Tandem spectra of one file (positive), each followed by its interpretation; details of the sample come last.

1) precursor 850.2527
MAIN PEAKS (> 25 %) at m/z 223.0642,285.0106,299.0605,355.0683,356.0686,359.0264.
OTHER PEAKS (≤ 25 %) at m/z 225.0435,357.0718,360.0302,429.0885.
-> Reads as siloxane background ion. Eluted at 567 s.

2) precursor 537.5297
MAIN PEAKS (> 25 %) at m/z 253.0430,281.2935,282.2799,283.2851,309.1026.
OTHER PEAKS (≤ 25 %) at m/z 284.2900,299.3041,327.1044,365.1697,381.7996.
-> Tentative composition C34H69N2O2+. A better scan would help confirm this. Eluted at 550 s.
Chance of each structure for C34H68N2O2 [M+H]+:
  N-[2-(hexadecanoylamino)ethyl]hexadecanamide, CCCCCCCCCCCCCCCC(=O)NCCNC(=O)CCCCCCCCCCCCCCC, p=45%
  none of these, p=55%
Assigned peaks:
  281.2935 C18H37N2+
  282.2799 C18H36NO+
  299.3041 C18H39N2O+

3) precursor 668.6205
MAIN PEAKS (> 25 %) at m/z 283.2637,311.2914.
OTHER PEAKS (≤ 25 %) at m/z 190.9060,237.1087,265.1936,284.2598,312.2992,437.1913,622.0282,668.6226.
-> Tentative composition C41H82NO5+. A better scan would help confirm this. Eluted at 546 s.
Assigned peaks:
  265.1936 C20H25+
  283.2637 C18H35O2+
  284.2598 C17H34NO2+
  668.6226 precursor

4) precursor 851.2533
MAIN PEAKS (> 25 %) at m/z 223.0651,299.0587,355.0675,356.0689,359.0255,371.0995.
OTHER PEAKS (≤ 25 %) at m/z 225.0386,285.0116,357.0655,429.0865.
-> Reads as siloxane background ion. Eluted at 566 s.

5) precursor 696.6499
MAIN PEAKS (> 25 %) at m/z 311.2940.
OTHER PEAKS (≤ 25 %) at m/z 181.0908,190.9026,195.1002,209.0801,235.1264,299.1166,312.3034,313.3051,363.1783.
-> Tentative composition C43H86NO5+. Eluted at 572 s.
Assigned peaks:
  311.2940 C20H39O2+

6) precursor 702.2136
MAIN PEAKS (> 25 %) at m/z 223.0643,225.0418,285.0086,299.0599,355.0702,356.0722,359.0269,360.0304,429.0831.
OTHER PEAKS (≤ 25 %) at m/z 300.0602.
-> Reads as siloxane background ion. Eluted at 519 s.

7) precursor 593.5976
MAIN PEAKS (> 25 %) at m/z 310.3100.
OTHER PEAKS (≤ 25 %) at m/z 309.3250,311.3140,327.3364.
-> [M+H]+ of C38H76N2O2; probably CCCCCCCCCCCCCCCCCC(=O)NCCNC(=O)CCCCCCCCCCCCCCCCC or a near isomer. Eluted at 580 s.
Chance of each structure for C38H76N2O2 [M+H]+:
  CCCCCCCCCCCCCCCCCC(=O)NCCNC(=O)CCCCCCCCCCCCCCCCC, p=75%
  none of these, p=25%
Assigned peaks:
  309.3250 C20H41N2+
  310.3100 C20H40NO+
  327.3364 C20H43N2O+

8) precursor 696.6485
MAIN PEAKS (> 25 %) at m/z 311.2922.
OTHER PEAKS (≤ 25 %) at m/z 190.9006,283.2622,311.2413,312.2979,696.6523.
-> Tentative composition C43H86NO5+. A better scan would help confirm this. Eluted at 524 s.

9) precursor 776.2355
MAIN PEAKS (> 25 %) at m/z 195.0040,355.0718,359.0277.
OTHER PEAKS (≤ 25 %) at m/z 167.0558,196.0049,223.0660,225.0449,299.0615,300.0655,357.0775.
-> Reads as siloxane background ion. A better scan would help confirm this. Eluted at 544 s.

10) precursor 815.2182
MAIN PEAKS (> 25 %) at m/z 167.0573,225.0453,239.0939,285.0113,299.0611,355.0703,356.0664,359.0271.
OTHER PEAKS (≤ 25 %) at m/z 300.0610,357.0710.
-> Reads as siloxane background ion. Eluted at 566 s.

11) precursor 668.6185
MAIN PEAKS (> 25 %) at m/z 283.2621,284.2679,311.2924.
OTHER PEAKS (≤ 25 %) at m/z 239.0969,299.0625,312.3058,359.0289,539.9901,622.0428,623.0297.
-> Tentative composition C41H82NO5+. Eluted at 518 s.

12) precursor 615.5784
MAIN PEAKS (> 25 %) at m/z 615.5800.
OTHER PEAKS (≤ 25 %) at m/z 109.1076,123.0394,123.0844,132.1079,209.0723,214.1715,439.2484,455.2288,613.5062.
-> Composition C38H76N2NaO2+; not identified further. This ion alone may not settle the call. Eluted at 576 s.

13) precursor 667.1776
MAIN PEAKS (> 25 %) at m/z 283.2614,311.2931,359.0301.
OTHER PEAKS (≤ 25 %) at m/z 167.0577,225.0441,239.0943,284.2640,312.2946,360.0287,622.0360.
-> Reads as siloxane background ion. A better scan would help confirm this. Eluted at 520 s.

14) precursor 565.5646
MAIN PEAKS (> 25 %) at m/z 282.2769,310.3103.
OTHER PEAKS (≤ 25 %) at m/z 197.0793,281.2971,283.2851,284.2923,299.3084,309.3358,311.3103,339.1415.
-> [M+H]+ of C36H72N2O2; probably N-[2-(hexadecanoylamino)ethyl]octadecanamide, CCCCCCCCCCCCCCCCCC(=O)NCCNC(=O)CCCCCCCCCCCCCCC or a near isomer. Likely class: Fatty Acyls. A better scan would help confirm this. Eluted at 565 s.
Chance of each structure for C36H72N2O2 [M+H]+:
  N-[2-(hexadecanoylamino)ethyl]octadecanamide, CCCCCCCCCCCCCCCCCC(=O)NCCNC(=O)CCCCCCCCCCCCCCC, p=74%
  none of these, p=26%
Assigned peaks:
  281.2971 C18H37N2+
  299.3084 C18H39N2O+
  310.3103 C20H40NO+

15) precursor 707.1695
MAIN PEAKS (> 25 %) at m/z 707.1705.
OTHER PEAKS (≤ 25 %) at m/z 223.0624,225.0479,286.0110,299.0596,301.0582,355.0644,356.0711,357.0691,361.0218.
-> Reads as siloxane background ion. A better scan would help confirm this. Eluted at 519 s.

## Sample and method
Instrument: maXis
Study design: Bacillus subtilis EA-CB0015 morphotype strains (ML, S, T, and the combined MLDT) were compared with the wild type. Intracellular and extracellular methanol-water extracts were profiled by LC-MS/MS to see how metabolite profiles differ between morphotypes.
Run type: pooled QC
Dataset: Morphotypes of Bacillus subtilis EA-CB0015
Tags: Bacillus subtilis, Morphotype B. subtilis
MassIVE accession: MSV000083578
